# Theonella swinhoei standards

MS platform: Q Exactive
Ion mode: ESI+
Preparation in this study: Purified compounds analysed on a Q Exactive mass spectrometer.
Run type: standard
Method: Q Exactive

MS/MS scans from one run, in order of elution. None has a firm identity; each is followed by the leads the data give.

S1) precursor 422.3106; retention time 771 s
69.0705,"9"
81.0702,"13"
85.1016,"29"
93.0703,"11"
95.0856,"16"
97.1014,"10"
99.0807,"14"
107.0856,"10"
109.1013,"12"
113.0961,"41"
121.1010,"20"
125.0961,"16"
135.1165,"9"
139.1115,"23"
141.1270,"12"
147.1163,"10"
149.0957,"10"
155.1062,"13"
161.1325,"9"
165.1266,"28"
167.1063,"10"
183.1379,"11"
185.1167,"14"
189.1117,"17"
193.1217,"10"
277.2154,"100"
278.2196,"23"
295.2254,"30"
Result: C21H44NO7+; most likely C21H40O7 as [M+NH4]+. No structure assigned. Likely class: Fatty Acyls. (p = 0.96).
Peak assignments: 69.0705 C5H9+; 81.0702 C6H9+; 85.1016 C6H13+; 93.0703 C7H9+; 95.0856 C7H11+; 97.1014 C7H13+; 99.0807 C6H11O+; 107.0856 C8H11+; 109.1013 C8H13+; 113.0961 C7H13O+; 121.1010 C9H13+; 125.0961 C8H13O+; 135.1165 C10H15+; 139.1115 C9H15O+; 141.1270 C9H17O+; 147.1163 C11H15+; 149.0957 C10H13O+; 155.1062 C9H15O2+; 161.1325 C12H17+; 167.1063 C10H15O2+; 183.1379 C11H19O2+; 189.1117 C9H17O4+

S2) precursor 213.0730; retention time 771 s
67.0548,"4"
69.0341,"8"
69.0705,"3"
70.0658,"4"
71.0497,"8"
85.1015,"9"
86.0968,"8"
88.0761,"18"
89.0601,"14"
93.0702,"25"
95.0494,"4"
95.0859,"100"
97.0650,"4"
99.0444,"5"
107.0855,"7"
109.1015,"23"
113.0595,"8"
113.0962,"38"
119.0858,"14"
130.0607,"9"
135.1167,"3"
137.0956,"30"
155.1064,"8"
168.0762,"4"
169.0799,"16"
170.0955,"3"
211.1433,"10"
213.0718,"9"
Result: Tentative composition C8H14NaO5+. (p = 0.56).
Peak assignments: 69.0341 C4H5O+ (loss of C4H9NaO4); 71.0497 C4H7O+ (loss of C4H7NaO4); 85.1015 C6H13+ (loss of C2HNaO5); 89.0601 C4H9O2+ (loss of C4H5NaO3); 93.0702 C7H9+ (loss of CH5NaO5); 95.0859 C7H11+ (loss of CH3NaO5); 97.0650 C6H9O+ (loss of C2H5NaO4); 99.0444 C5H7O2+ (loss of C3H7NaO3); 113.0595 C6H9O2+ (loss of C2H5NaO3); 213.0718 precursor

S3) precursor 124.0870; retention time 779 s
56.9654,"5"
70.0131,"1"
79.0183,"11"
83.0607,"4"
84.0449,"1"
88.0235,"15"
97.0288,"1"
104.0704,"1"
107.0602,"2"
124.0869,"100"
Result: Tentative composition C6H10N3+. This spectrum alone may not be enough to confirm it.

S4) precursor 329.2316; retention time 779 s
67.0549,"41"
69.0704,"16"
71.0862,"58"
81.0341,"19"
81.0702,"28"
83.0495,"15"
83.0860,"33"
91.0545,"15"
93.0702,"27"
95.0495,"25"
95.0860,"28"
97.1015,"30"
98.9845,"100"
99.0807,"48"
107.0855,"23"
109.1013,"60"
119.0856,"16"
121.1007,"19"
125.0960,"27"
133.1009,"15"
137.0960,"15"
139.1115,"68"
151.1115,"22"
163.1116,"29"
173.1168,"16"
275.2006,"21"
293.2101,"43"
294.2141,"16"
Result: Ion formula C18H33O5+; adduct and structure open. (p = 0.99).
Peak assignments: 67.0549 C5H7+; 69.0704 C5H9+; 71.0862 C5H11+; 81.0341 C5H5O+; 81.0702 C6H9+; 83.0495 C5H7O+; 83.0860 C6H11+; 91.0545 C7H7+; 93.0702 C7H9+; 95.0495 C6H7O+; 95.0860 C7H11+; 97.1015 C7H13+; 99.0807 C6H11O+; 107.0855 C8H11+; 109.1013 C8H13+; 119.0856 C9H11+; 121.1007 C9H13+; 125.0960 C8H13O+; 133.1009 C10H13+ (loss of C8H20O5); 137.0960 C9H13O+ (loss of C9H20O4); 139.1115 C9H15O+ (loss of C9H18O4); 151.1115 C10H15O+ (loss of C8H18O4); 163.1116 C11H15O+ (loss of C7H18O4); 173.1168 C9H17O3+ (loss of C9H16O2); 275.2006 C18H27O2+ (loss of 3 H2O)

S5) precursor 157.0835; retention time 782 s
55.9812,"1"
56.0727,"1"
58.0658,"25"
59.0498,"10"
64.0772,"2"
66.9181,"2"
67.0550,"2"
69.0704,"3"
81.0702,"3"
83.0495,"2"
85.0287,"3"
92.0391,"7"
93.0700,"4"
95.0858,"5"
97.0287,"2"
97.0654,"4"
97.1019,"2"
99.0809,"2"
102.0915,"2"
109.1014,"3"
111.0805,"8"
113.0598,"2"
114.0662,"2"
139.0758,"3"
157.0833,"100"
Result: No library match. No formula scored well. By mass alone: 114.0662 C4H8N3O+, 113.0598 C6H9O2+, 97.0287 C5H5O2+, 85.0287 C4H5O2+, 83.0495 C5H7O+, 59.0498 C3H7O+.

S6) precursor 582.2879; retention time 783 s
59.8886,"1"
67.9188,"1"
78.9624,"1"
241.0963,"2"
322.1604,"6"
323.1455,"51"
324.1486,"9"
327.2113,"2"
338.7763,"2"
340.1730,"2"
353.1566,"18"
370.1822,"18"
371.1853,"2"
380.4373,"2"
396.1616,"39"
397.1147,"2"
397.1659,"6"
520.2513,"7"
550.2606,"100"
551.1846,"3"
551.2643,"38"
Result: C27H45NNaO11+; most likely C27H45NO11 as [M+Na]+. No structure assigned.

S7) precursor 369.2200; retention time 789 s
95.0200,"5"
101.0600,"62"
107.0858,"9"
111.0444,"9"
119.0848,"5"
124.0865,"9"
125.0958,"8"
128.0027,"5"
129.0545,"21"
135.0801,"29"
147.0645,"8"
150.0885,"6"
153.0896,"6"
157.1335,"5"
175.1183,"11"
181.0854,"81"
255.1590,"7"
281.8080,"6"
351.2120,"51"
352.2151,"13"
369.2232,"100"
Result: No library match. No formula scored well. Precursor loses H2O to 351.2120. By mass alone: 124.0865 C6H10N3+, 111.0444 C6H7O2+, 107.0858 C8H11+, 101.0600 C5H9O2+.

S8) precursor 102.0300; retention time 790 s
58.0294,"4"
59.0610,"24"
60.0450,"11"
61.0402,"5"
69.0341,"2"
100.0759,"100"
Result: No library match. No formula scored well.

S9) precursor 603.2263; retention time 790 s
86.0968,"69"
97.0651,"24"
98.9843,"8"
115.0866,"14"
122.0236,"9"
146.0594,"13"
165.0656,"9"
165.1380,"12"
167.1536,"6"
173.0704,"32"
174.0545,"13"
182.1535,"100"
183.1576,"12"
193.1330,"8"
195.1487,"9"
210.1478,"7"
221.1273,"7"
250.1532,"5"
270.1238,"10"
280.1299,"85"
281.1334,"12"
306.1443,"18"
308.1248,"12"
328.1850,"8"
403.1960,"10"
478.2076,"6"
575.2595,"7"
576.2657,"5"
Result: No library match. No formula scored well. By mass alone: 115.0866 C5H11N2O+, 97.0651 C6H9O+, 86.0968 C5H12N+. Commonly read as 86.0968 (leucine or isoleucine immonium), though other structures fit.

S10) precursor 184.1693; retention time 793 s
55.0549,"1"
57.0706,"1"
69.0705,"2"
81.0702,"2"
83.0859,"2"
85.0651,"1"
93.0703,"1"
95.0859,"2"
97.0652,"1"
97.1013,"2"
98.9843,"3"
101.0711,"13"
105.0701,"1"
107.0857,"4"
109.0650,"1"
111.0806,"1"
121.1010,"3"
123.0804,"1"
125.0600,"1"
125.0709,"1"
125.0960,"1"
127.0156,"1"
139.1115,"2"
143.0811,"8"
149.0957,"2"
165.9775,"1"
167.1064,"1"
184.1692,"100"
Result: Tentative composition C11H22NO+.

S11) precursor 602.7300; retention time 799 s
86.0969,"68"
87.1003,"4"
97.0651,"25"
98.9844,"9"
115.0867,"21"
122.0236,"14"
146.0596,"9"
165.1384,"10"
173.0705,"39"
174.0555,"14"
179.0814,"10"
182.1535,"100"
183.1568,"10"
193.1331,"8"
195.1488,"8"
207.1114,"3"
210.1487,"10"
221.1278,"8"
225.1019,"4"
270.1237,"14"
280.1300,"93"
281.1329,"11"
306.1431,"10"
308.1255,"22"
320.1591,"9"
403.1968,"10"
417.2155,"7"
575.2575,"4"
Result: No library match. No formula scored well. By mass alone: 165.1384 C10H17N2+, 115.0867 C5H11N2O+, 97.0651 C6H9O+, 86.0969 C5H12N+. Commonly read as 86.0969 (leucine or isoleucine immonium), though other structures fit.

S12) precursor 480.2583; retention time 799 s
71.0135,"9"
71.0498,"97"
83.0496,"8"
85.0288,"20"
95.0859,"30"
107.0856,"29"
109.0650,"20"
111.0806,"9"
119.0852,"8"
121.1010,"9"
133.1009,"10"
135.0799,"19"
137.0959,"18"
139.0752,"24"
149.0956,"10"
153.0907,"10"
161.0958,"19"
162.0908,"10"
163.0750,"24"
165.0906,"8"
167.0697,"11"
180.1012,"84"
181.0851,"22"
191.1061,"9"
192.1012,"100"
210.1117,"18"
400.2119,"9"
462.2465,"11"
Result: Ion formula C25H38NO8+; adduct and structure open. (p = 0.92).
Peak assignments: 71.0135 C3H3O2+; 71.0498 C4H7O+; 83.0496 C5H7O+; 85.0288 C4H5O2+; 95.0859 C7H11+; 107.0856 C8H11+; 109.0650 C7H9O+; 111.0806 C7H11O+; 119.0852 C9H11+; 121.1010 C9H13+; 133.1009 C10H13+; 135.0799 C9H11O+; 137.0959 C9H13O+; 139.0752 C8H11O2+; 149.0956 C10H13O+; 153.0907 C9H13O2+; 161.0958 C11H13O+; 162.0908 C10H12NO+; 163.0750 C10H11O2+; 165.0906 C10H13O2+; 400.2119 C23H30NO5+ (loss of C2H8O3)

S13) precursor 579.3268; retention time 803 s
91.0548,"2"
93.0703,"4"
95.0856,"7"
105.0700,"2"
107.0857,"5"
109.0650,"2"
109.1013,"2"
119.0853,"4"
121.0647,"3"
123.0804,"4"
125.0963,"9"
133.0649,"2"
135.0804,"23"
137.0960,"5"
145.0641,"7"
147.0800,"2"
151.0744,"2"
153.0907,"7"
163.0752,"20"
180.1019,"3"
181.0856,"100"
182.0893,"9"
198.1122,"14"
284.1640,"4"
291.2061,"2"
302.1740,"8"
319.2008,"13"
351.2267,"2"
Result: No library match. Ranked ion formulas (unconfirmed): C30H47N2O9+ 0.12. By mass alone: 125.0963 C8H13O+, 107.0857 C8H11+, 95.0856 C7H11+.

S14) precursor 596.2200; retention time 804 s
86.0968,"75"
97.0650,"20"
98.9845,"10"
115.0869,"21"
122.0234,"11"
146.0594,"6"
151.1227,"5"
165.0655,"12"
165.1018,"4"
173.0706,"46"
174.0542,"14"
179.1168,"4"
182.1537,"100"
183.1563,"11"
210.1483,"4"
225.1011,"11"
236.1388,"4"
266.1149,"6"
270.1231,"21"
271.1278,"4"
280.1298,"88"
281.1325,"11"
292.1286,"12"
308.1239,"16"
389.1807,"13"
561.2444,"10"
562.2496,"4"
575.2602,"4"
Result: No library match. Ranked ion formulas (unconfirmed): C28H35N3NaO10+ 0.16. By mass alone: 115.0869 C5H11N2O+, 97.0650 C6H9O+, 86.0968 C5H12N+. Commonly read as 86.0968 (leucine or isoleucine immonium), though other structures fit.

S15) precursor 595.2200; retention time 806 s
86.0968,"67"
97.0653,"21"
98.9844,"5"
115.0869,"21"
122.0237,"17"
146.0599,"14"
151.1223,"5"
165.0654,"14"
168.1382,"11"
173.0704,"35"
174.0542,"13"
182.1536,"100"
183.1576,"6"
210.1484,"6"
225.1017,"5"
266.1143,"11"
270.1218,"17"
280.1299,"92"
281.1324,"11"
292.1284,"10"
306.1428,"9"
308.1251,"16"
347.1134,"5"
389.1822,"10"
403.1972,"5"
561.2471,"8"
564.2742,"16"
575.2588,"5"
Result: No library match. No formula scored well. By mass alone: 115.0869 C5H11N2O+, 97.0653 C6H9O+, 86.0968 C5H12N+. Commonly read as 86.0968 (leucine or isoleucine immonium), though other structures fit.
